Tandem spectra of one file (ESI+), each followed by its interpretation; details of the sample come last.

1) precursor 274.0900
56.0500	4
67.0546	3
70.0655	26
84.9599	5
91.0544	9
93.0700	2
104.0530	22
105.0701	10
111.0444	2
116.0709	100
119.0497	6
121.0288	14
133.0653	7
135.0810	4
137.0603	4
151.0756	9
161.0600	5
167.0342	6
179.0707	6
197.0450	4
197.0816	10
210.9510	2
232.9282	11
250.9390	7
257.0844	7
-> Ion formula probably C9H17NNaO7+. This spectrum alone may not be enough to confirm it. (p = 0.57). Retention time: 1.9 min.
Ranked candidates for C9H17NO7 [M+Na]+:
CC1OC(OCC(N)C(=O)O)C(O)C(O)C1O (15%)
CC1OC(NC(CO)C(=O)O)C(O)C(O)C1O (6%)
none of these (79%)
Peaks:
56.0500 C3H6N+
70.0655 C4H8N+
91.0544 C7H7+
105.0701 C8H9+
116.0709 C5H10NO2+
119.0497 C8H7O+
121.0288 C7H5O2+
133.0653 C9H9O+
135.0810 C9H11O+
167.0342 C8H7O4+
197.0450 C9H9O5+ loss of H8NNaO2

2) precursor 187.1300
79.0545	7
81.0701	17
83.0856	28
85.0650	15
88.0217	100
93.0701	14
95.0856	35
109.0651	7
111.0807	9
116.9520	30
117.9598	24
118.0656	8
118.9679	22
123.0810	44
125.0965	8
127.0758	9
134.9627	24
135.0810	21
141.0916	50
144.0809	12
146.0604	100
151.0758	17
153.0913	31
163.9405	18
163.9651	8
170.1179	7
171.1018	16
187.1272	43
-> Low-mass fragments fit 127.0758 C7H11O2+, 111.0807 C7H11O+. Retention time: 1.8 min.

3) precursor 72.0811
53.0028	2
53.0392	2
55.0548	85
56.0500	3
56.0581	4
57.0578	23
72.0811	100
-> Ion formula probably C4H10N+. (p = 0.87). Retention time: 1.7 min.
Peaks:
55.0548 C4H7+ loss of NH3
72.0811 precursor

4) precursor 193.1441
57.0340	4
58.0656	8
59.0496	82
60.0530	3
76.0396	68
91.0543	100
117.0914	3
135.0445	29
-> Likely formula C9H20O4 ([M+H]+, ion C9H21O4+). Class: Organooxygen compounds. (p = 0.75). Retention time: 1.8 min.
Ranked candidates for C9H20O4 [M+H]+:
2-[2-(2-hydroxypropoxy)propoxy]propan-1-ol, CC(O)COC(C)COC(C)CO (11%)
2-[2-(3-hydroxypropoxy)propoxy]propan-1-ol, CC(CO)OCC(C)OCCCO (4%)
none of these (85%)
Peaks:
57.0340 C3H5O+
59.0496 C3H7O+
91.0543 C7H7+

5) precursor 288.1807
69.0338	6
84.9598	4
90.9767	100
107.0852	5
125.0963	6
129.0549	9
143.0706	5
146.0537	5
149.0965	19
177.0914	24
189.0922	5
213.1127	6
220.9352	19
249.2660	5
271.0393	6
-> Low-mass fragments fit 129.0549 C6H9O3+, 125.0963 C8H13O+, 69.0338 C4H5O+. Retention time: 2.0 min.

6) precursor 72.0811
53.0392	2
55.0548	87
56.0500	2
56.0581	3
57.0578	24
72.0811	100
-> Ion formula C4H10N+; adduct and structure open. (p = 1.00). Retention time: 1.9 min.
Peaks:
55.0548 C4H7+ loss of NH3
72.0811 precursor

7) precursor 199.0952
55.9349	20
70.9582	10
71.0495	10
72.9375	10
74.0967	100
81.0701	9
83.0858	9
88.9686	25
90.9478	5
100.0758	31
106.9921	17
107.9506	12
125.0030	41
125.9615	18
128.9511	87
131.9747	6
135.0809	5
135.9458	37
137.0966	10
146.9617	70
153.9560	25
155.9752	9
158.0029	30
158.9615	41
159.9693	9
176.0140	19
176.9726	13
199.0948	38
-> Ion formula probably C8H16NaO4+. This ion alone may not settle the call. Much of the strong signal is not assigned to this ion. Retention time: 1.9 min.

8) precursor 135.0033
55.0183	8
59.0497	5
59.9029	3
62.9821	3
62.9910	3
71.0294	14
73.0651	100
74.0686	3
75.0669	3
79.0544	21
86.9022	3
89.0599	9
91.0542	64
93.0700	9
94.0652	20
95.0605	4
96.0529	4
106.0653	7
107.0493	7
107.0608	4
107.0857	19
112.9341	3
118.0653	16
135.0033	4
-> Unassigned. Retention time: 2.0 min.

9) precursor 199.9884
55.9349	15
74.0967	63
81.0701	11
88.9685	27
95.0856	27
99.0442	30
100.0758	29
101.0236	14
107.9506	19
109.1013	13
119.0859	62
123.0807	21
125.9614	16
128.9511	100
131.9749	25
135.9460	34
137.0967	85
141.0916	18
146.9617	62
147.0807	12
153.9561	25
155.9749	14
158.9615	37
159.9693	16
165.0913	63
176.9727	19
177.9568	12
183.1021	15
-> Probably not a sample metabolite as such: iron adduct ion, FeC6H7N3Na+. (p = 0.96). Retention time: 2.0 min.

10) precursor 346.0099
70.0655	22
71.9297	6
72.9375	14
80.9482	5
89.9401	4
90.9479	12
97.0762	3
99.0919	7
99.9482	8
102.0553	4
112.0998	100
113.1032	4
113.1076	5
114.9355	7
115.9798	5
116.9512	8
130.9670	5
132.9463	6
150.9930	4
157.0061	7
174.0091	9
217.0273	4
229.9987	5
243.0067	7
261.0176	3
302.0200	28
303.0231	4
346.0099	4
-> Probably not a sample metabolite as such: iron adduct ion, FeC10H14N2O8+. (p = 0.67). Retention time: 1.7 min.

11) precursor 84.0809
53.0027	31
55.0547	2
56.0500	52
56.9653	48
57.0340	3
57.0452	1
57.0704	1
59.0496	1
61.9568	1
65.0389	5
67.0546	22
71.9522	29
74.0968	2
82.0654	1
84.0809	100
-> Ion formula C5H10N+; adduct and structure open. Retention time: 2.0 min.

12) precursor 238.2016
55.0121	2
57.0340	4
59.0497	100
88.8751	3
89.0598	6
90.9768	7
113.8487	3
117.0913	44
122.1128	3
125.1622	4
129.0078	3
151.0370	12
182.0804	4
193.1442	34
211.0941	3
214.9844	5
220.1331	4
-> Likely formula C11H24O4 ([M+NH4]+, ion C11H28NO4+). Class: Organooxygen compounds. (p = 0.78). Retention time: 1.7 min.
Peaks:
57.0340 C3H5O+
59.0497 C3H7O+
89.0598 C4H9O2+
117.0913 C6H13O2+
193.1442 C9H21O4+ loss of C2H7N

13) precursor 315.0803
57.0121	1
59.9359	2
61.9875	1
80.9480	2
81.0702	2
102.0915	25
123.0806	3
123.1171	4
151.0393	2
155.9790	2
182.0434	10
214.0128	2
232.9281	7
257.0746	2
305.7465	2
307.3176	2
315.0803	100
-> Likely EDTA, O=C(O)CN(CCN(CC(=O)O)CC(=O)O)CC(=O)O (C10H16N2O8, [M+Na]+). Class: Carboxylic acids and derivatives. (p = 0.84). Retention time: 1.9 min.
Ranked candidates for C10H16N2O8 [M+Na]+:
EDTA, O=C(O)CN(CCN(CC(=O)O)CC(=O)O)CC(=O)O (84%)
none of these (16%)
Peaks:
81.0702 C6H9+
102.0915 C5H12NO+
123.0806 C8H11O+
151.0393 C8H7O3+
182.0434 C6H9NNaO4+
257.0746 C8H14N2NaO6+ loss of C2H2O2
315.0803 precursor

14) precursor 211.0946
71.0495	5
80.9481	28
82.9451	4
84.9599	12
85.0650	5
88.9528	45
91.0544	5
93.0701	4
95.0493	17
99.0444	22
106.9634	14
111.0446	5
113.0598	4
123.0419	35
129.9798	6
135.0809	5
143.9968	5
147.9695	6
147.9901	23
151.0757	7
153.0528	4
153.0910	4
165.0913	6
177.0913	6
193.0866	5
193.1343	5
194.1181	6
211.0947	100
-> Ion formula probably C9H16NaO4+. This ion alone may not settle the call. Retention time: 1.8 min.

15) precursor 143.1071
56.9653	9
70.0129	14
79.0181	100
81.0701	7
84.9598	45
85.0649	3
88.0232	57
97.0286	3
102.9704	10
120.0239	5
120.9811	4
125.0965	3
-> Ion formula probably C8H15O2+. This spectrum alone may not be enough to confirm it. Much of the strong signal is not assigned to this ion. Retention time: 1.9 min.

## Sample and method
Species: Mus musculus
MS platform: Q Exactive
Study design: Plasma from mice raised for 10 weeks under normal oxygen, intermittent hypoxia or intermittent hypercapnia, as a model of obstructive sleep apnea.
Time: 10 weeks
Material: blood plasma
Dataset: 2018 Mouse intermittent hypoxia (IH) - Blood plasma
